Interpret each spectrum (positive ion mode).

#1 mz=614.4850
57.070 17 C4H9+
59.049 100 C3H7O+
67.054 5 C5H7+
69.070 5 C5H9+
71.085 10 C5H11+
81.070 8 C6H9+
85.101 8 C6H13+
89.060 22 C4H9O2+
95.085 8 C7H11+
109.065 4 C7H9O+
115.112 18 C7H15O+
117.091 11 C6H13O2+
133.086 14 C6H13O3+
137.060 10 C8H9O2+
173.153 25 C10H21O2+
200.165 4
293.210 6 C18H29O3+
336.253 17 C20H34NO3+
Annotation: Likely formula C31H64O10 ([M+NH4]+, ion C31H68NO10+). Class: Organooxygen compounds. tR 7.3 min.
Structure candidates for C31H64O10 [M+NH4]+, most likely first: CCCCOCC(C)OCC(C)OCC(C)OCC(C)OCC(C)OCC(C)OCC(C)OCC(C)OCC(C)O 0.46; CCCCOC(C)COC(C)COC(C)COC(C)COC(C)COC(C)COC(C)COC(C)COC(C)CO 0.09; none of these 0.45

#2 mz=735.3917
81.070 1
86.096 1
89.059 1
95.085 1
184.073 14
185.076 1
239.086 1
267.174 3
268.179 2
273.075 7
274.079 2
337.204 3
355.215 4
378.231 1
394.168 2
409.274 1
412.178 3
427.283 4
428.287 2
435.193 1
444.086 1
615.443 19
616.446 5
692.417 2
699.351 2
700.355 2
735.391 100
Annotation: Small ions: 89.059 C4H9O2+, 86.096 C5H12N+. tR 7.4 min.

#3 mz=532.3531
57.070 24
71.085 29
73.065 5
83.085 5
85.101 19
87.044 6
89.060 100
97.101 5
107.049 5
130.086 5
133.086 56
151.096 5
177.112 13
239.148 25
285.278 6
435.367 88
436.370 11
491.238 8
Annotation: Small ions: 133.086 C6H13O3+, 97.101 C7H13+, 89.060 C4H9O2+, 87.044 C4H7O2+, 85.101 C6H13+, 83.085 C6H11+, 71.085 C5H11+, 57.070 C4H9+. tR 7.3 min.

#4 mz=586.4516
57.070 24 C4H9+
71.085 22 C5H11+
73.065 8 C4H9O+
85.101 22 C6H13+
87.044 6 C4H7O2+
89.060 100 C4H9O2+
99.117 4 C7H15+
117.091 7 C6H13O2+
130.086 4
133.086 52 C6H13O3+
177.112 18 C8H17O4+
243.231 7 C15H31O2+
287.257 4 C17H35O3+
569.424 8 C29H61O10+
Annotation: [M+NH4]+ of C29H60O10; a weak lead is CCCCCCCCCCCOCCOCCOCCOCCOCCOCCOCCOCCOCCO or something close to it. tR 6.9 min.
Structure candidates for C29H60O10 [M+NH4]+, most likely first: CCCCCCCCCCCOCCOCCOCCOCCOCCOCCOCCOCCOCCO 0.62; none of these 0.38

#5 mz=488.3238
57.070 23 C4H9+
71.085 25 C5H11+
85.101 17 C6H13+
89.060 100 C4H9O2+
107.070 8 C4H11O3+
130.086 5
133.086 42 C6H13O3+
151.096 6 C6H15O4+
177.112 11 C8H17O4+
195.122 39 C8H19O5+
239.127 4 C13H19O4+
391.341 80 C22H47O5+
392.344 13
447.287 18
Annotation: [M+NH4]+ of C22H46O8S; probably CCCCCCCCCCCCCCOCCOCCOCCOCCOS(=O)(=O)O or a near isomer. tR 7.3 min.
Structure candidates for C22H46O8S [M+NH4]+, most likely first: CCCCCCCCCCCCCCOCCOCCOCCOCCOS(=O)(=O)O 0.72; none of these 0.28

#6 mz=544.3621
57.070 18 C4H9+
69.070 64 C5H9+
74.023 17 C2H4NO2+
81.070 57 C6H9+
83.085 25 C6H11+
88.039 34 C3H6NO2+
93.070 22 C7H9+
95.085 36 C7H11+
102.091 36 C5H12NO+
105.070 21 C8H9+
107.085 47 C8H11+
109.101 27 C8H13+
116.034 23 C4H6NO3+
119.085 18 C9H11+
121.101 28
123.117 56 C9H15+
124.120 30
134.045 100 C4H8NO4+
145.101 18 C11H13+
147.116 19 C11H15+
157.101 46 C12H13+
161.132 28 C12H17+
173.096 42 C12H13O+
175.111 59 C12H15O+
187.112 23 C13H15O+
234.148 34 C14H20NO2+
284.266 35
285.269 31
286.272 21
294.170 20 C16H24NO4+
312.180 24 C16H26NO5+
340.321 21 C21H42NO2+
341.324 72
342.326 79 C25H42+•
343.329 63
377.319 38 C28H41+
Annotation: Likely formula C32H49NO6 ([M+H]+, ion C32H50NO6+). A better scan would help confirm this. tR 7.5 min.

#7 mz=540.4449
57.070 26 C4H9+
71.085 29 C5H11+
73.065 5 C4H9O+
83.085 4 C6H11+
85.101 19 C6H13+
89.060 100
97.101 5 C7H13+
117.091 5 C6H13O2+
130.086 6
133.086 57
177.112 17
285.278 6 C18H37O2+
327.201 9 C14H31O8+
329.305 4
523.420 14 C28H59O8+
Annotation: [M+NH4]+ of C28H58O8; a weak lead is CCCCCCCCCCCCCCOCCOCCOCCOCCOCCOCCOCCO or something close to it. tR 7.4 min.
Structure candidates for C28H58O8 [M+NH4]+, most likely first: CCCCCCCCCCCCCCOCCOCCOCCOCCOCCOCCOCCO 0.29; none of these 0.71

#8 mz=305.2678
57.070 32 C4H9+
71.085 27 C5H11+
81.070 4 C6H9+
85.101 22 C6H13+
89.060 100
107.070 6 C4H11O3+
109.065 6 C7H9O+
113.059 14 C6H9O2+
114.063 7
130.086 7
133.086 19
137.060 9
151.096 34 C6H15O4+
163.111 4
Annotation: [M+H]+ of C17H36O4; a weak lead is 2-[2-(2-undecoxyethoxy)ethoxy]ethanol, CCCCCCCCCCCOCCOCCOCCO or something close to it. tR 6.9 min.
Structure candidates for C17H36O4 [M+H]+, most likely first: 2-[2-(2-undecoxyethoxy)ethoxy]ethanol, CCCCCCCCCCCOCCOCCOCCO 0.69; 2-[2-[2-(2-methyldecoxy)ethoxy]ethoxy]ethanol, CCCCCCCCC(C)COCCOCCOCCO 0.04; none of these 0.27

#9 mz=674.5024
57.070 23 C4H9+
71.085 22 C5H11+
73.065 9 C4H9O+
85.101 21 C6H13+
87.044 9 C4H7O2+
89.060 100 C4H9O2+
117.091 9 C6H13O2+
130.086 6
133.086 54 C6H13O3+
177.112 19 C8H17O4+
243.231 7 C15H31O2+
287.257 5 C17H35O3+
657.476 4 C33H69O12+
Annotation: [M+NH4]+ of C33H68O12; a weak lead is CCCCCCCCCCCOCCOCCOCCOCCOCCOCCOCCOCCOCCOCCOCCO or something close to it. tR 6.9 min.
Structure candidates for C33H68O12 [M+NH4]+, most likely first: CCCCCCCCCCCOCCOCCOCCOCCOCCOCCOCCOCCOCCOCCOCCO 0.65; none of these 0.35

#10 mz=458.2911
57.070 5 C4H9+
69.070 11 C5H9+
71.085 5 C5H11+
81.070 7 C6H9+
83.085 5 C6H11+
89.060 11
93.070 4 C7H9+
95.049 5 C6H7O+
95.085 6 C7H11+
109.065 4 C7H9O+
121.065 9 C8H9O+
132.044 28 C8H6NO+
133.086 7
137.060 6 C8H9O2+
150.055 78 C8H8NO2+
165.091 8 C10H13O2+
256.169 37 C17H22NO+
274.180 100 C17H24NO2+
275.183 10
309.242 14 C19H33O3+
315.180 11
321.242 4 C20H33O3+
422.269 5 C27H36NO3+
440.279 8 C27H38NO4+
458.290 55 C27H40NO5+ (precursor)
Annotation: Ion formula probably C27H40NO5+. tR 7.3 min.

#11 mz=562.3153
85.065 6 C5H9O+
95.085 4 C7H11+
113.060 7 C6H9O2+
120.044 6 C7H6NO+
158.060 63 C10H8NO+
159.063 4
199.148 6 C15H19+
224.070 5 C14H10NO2+
238.086 42 C15H12NO2+
239.091 6
243.065 5 C14H11O4+
271.060 4 C15H11O5+
278.117 5 C18H16NO2+
356.201 5 C25H26NO+
384.195 12 C26H26NO2+
414.242 10 C28H32NO2+
468.251 5 C31H34NO3+
475.302 41
476.304 6
488.333 10
508.284 5 C34H38NO3+
516.310 5 C33H42NO4+
526.294 11 C34H40NO4+
544.305 100 C34H42NO5+
545.309 21
562.315 44 C34H44NO6+ (precursor)
Annotation: Ion formula probably C34H44NO6+. tR 7.1 min.

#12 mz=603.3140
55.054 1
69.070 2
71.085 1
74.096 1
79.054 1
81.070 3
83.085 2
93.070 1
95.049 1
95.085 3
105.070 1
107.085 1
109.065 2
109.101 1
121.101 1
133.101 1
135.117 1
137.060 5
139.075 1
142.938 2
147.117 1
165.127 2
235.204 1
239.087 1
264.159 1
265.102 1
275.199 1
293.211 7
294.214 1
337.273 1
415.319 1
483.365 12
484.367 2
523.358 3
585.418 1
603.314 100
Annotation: Mass differences fit SO3 to 523.358. Small ions: 165.127 C11H17O+, 147.117 C11H15+, 137.060 C8H9O2+, 135.117 C10H15+, 133.101 C10H13+, 109.101 C8H13+, 109.065 C7H9O+, 107.085 C8H11+, 105.070 C8H9+, 95.085 C7H11+, 95.049 C6H7O+, 93.070 C7H9+, 83.085 C6H11+, 81.070 C6H9+, 79.054 C6H7+, 74.096 C4H12N+, 71.085 C5H11+, 69.070 C5H9+, 55.054 C4H7+. tR 7.5 min.

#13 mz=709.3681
57.070 5 C4H9+
69.070 1 C5H9+
71.085 6 C5H11+
73.065 1 C4H9O+
81.070 1 C6H9+
83.085 1 C6H11+
85.101 4 C6H13+
87.044 1 C4H7O2+
89.060 22
97.101 1 C7H13+
117.090 2 C6H13O2+
130.087 1
133.086 11
177.112 5
184.073 1
221.138 1
285.279 1 C18H37O2+
611.469 3
612.483 2
628.497 3
629.502 1
709.368 100 C42H54NaO8+ (precursor)
Annotation: [M+Na]+ of C42H54O8; best candidate, uncertain: CCCCOCCOCC(O)COc1ccc(C(C)(C)c2ccc(OCC(O)COc3ccc(C(C)(C)c4ccc(O)cc4)cc3)cc2)cc1. Another ion of the same compound would help confirm this. tR 7.4 min.

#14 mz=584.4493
57.070 5 C4H9+
62.060 4 C2H8NO+
71.086 4 C5H11+
81.070 14 C6H9+
84.081 5 C5H10N+
89.060 12
95.085 4 C7H11+
102.091 27 C5H12NO+
109.065 5 C7H9O+
123.117 27 C9H15+
133.086 6
137.060 11 C8H9O2+
145.049 12 C6H9O4+
165.127 5 C11H17O+
268.170 6 C18H22NO+
283.263 42 C18H35O2+
293.211 21 C18H29O3+
340.320 100 C21H42NO2+
341.324 11
366.336 4 C23H44NO2+
584.450 43 C33H62NO7+ (precursor)
Annotation: Likely formula C33H61NO7 ([M+H]+, ion C33H62NO7+). tR 7.5 min.
Structure candidates for C33H61NO7 [M+H]+, most likely first: CCCCCCCCCCCCCCCC(=O)OCCN1C(C)(C)CC(OC(=O)CCC(=O)OCCO)CC1(C)C (in silico) 0.19; none of these 0.81

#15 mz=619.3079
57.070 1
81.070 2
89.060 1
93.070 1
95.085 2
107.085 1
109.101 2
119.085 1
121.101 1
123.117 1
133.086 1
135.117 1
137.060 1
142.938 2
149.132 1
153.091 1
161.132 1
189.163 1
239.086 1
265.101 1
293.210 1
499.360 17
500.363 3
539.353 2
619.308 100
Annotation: Ion formula probably C28H52KO12+. Another ion of the same compound would help confirm this. tR 6.8 min.

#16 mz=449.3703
126.052 45 C4H9NNaO2+
324.325 14 C21H42NO+
325.270 2 C18H38NaO3+
346.307 32 C21H41NNaO+
347.311 5
369.297 5
391.365 42 C23H48N2NaO+
392.368 6
449.370 100 C25H50N2NaO3+ (precursor)
Annotation: [M+Na]+ of C25H50N2O3; a weak lead is carboxymethyl-dimethyl-[3-(octadecanoylamino)propyl]azanium, CCCCCCCCCCCCCCCCCC(=O)NCCC[N+](C)(C)CC(=O)[O-] or something close to it. tR 7.1 min.
Structure candidates for C25H50N2O3 [M+Na]+, most likely first: carboxymethyl-dimethyl-[3-(octadecanoylamino)propyl]azanium, CCCCCCCCCCCCCCCCCC(=O)NCCC[N+](C)(C)CC(=O)[O-] 0.56; none of these 0.44

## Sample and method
Sample origin: Alternaria
MS platform: Q Exactive
Study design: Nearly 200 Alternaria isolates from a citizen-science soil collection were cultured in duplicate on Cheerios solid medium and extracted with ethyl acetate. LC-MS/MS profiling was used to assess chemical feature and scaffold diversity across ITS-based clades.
Extract: ethyl acetate
Method: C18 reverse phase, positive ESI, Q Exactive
Material: fungal culture extract
Time: 3 weeks
Study: Chemical and Genetic Fungal Diversity
